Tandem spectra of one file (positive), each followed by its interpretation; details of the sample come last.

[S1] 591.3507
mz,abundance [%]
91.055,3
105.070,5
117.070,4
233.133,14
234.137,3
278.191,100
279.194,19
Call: Fragments with one fitting formula: 105.070 C8H9+. Candidate ion formulas, none certain: C26H56O12P+ (score 0.08, explains 100%). Retention 468 s.

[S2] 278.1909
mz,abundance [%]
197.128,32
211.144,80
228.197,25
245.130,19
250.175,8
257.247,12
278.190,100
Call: Ion formula probably C20H24N+. A better scan would help confirm this. Much of the strong signal is not assigned to this ion. Retention 498 s.

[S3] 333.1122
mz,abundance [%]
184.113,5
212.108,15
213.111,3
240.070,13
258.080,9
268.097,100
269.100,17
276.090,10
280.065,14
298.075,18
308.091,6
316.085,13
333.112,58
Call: Likely metal adduct ion. Retention 573 s.

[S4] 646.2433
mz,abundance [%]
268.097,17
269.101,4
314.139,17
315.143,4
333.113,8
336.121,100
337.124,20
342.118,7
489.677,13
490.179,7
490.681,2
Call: Candidate ion formulas, none certain: C39H36NO8+ (score 0.14, explains 87%). Retention 574 s.

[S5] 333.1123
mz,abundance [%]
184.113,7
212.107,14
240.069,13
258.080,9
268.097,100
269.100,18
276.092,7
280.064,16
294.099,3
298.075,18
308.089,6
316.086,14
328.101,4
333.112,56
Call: Likely metal adduct ion. Retention 575 s.

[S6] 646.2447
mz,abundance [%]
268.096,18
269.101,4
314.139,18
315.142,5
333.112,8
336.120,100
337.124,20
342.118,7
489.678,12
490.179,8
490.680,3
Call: Candidate ion formulas, none certain: C39H36NO8+ (score 0.12, explains 87%); C27H40N3O15+ (score 0.10, explains 87%). Retention 575 s.

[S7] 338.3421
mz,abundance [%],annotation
69.071,9,C5H9+
81.071,10,C6H9+
83.086,24,C6H11+
95.086,11,C7H11+
97.102,16,C7H13+
100.076,8,C5H10NO+
107.086,7,C8H11+
111.117,7,C8H15+
114.092,7,C6H12NO+
121.101,8,C9H13+
135.117,7,C10H15+
303.305,8,C22H39+ (loss of H2O + NH3)
321.315,20,C22H41O+ (loss of NH3)
338.342,100,precursor
Call: Likely formula C22H43NO ([M+H]+, ion C22H44NO+). Retention 1065 s.

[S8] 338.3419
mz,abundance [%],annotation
69.071,6,C5H9+
81.070,8,C6H9+
83.086,19,C6H11+
95.086,11,C7H11+
97.065,7,C6H9O+
97.102,15,C7H13+
100.076,8,C5H10NO+
109.102,7,C8H13+
111.117,7,C8H15+
114.092,7,C6H12NO+
121.102,6,C9H13+
303.304,7,C22H39+ (loss of H2O + NH3)
321.316,17,C22H41O+ (loss of NH3)
338.342,100,precursor
Call: Likely formula C22H43NO ([M+H]+, ion C22H44NO+). Likely class: Fatty Acyls. Retention 1066 s.

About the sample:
MS platform: impact II
Preparation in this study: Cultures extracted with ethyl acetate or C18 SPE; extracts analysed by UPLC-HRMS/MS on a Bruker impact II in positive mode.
Run details: method: positive mode, impact II; run type: standard
Project: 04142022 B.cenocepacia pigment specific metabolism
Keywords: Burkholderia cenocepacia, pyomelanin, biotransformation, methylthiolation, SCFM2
